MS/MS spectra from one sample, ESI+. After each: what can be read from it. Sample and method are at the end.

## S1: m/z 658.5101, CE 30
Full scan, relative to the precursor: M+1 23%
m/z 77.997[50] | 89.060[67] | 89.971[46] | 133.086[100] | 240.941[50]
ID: Tentative composition C33H72NO11+. (p = 0.72). Retention time: 1584 s.
Fragment ions: 133.086 C6H13O3+; 89.060 C4H9O2+

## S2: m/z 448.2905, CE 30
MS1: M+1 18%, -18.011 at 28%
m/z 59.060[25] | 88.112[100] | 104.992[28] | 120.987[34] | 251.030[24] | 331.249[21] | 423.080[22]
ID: Ion formula C22H42NO8+; adduct and structure open. A better scan would help confirm this. Some main peaks are unassigned, so the spectrum may be mixed. Retention time: 1585 s.

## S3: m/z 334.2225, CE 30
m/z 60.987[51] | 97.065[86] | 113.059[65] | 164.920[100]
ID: Ion formula C16H32NO6+; adduct and structure open. A better scan would help confirm this. (p = 0.93) The spectrum may be mixed. Retention time: 1585 s.
Fragment ions: 113.059 C6H9O2+; 97.065 C6H9O+
Structure candidates for C16H28O6 [M+NH4]+, most likely first: 21% CCCCOC1C(C2COC(C)(C)O2)OC2OC(C)(C)OC21; 79% something else

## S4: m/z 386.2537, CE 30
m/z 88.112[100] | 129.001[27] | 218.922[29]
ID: Tentative composition C20H36NO6+. A better scan would help confirm this. (p = 0.83) The spectrum may be mixed. Retention time: 1586 s.
Fragment ions: 88.112 C5H14N+

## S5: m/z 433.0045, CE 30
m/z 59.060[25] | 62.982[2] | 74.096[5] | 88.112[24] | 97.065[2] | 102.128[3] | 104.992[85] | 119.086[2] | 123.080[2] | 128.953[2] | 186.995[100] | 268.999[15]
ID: Probably not a sample metabolite as such: salt cluster ion, C10H15O10Na6+. (p = 0.68) The spectrum may be mixed. Retention time: 1586 s.

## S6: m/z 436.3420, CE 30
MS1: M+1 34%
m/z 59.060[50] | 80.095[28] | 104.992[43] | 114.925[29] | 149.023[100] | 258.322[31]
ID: Ion formula C26H46NO4+; adduct and structure open. A better scan would help confirm this. Some main peaks are unassigned, so the spectrum may be mixed. Retention time: 1586 s.

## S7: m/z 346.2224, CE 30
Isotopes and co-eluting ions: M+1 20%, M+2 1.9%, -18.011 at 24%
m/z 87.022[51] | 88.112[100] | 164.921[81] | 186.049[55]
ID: Tentative composition C17H32NO6+. Another ion of the same compound would help confirm this. (p = 0.71). Retention time: 1586 s.
Fragment ions: 88.112 C5H14N+

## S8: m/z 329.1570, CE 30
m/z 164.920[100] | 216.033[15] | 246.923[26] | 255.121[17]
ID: Tentative composition C14H26NaO7+. Another ion of the same compound would help confirm this. Some main peaks are unassigned, so the spectrum may be mixed. The spectrum may be mixed. Retention time: 1586 s.

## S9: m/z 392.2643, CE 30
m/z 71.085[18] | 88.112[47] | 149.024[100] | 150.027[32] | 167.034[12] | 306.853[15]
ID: By mass alone: 88.112 C5H14N+, 71.085 C5H11+. The spectrum may be mixed. Retention time: 1586 s.

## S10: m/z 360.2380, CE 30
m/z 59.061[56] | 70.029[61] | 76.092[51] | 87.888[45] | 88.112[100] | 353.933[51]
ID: Tentative composition C18H34NO6+. A better scan would help confirm this. Some main peaks are unassigned, so the spectrum may be mixed. The spectrum may be mixed. Retention time: 1586 s.

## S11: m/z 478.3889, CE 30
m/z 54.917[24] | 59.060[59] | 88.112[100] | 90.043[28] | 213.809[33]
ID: Tentative composition C29H52NO4+. Some main peaks are unassigned, so the spectrum may be mixed. The spectrum may be mixed. Retention time: 1587 s.

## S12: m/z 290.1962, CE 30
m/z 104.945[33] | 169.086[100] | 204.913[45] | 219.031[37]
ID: Tentative composition C14H28NO5+. Another ion of the same compound would help confirm this. Some main peaks are unassigned, so the spectrum may be mixed. The spectrum may be mixed. Retention time: 1587 s.

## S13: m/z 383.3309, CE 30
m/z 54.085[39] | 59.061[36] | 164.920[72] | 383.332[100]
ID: Tentative composition C27H43O+. A better scan would help confirm this. Some main peaks are unassigned, so the spectrum may be mixed. The spectrum may be mixed. Retention time: 1587 s.

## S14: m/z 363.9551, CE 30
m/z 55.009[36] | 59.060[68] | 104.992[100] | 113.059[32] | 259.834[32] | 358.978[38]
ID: Probably not a sample metabolite as such: salt cluster ion, C6H11NO8PNa3K+. A better scan would help confirm this. (p = 0.95) The spectrum may be mixed. Retention time: 1587 s.

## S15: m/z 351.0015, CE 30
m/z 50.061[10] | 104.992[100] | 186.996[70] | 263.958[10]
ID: Probably not a sample metabolite as such: salt cluster ion, C8H12O8Na5+. A better scan would help confirm this. (p = 0.82) The spectrum may be mixed. Retention time: 1588 s.

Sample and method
Sample origin: Caenorhabditis elegans
Mass spectrometer: Thermo Orbitrap ID-X Tribrid
This injection: time: day 1 adult; genotype: wild type; material: whole worms (day 1 adults); medium: NGM plates with OP50, 51 mM NaCl; method: positive mode lipidomics, C18; sample source: C.Elegans tissue
Title: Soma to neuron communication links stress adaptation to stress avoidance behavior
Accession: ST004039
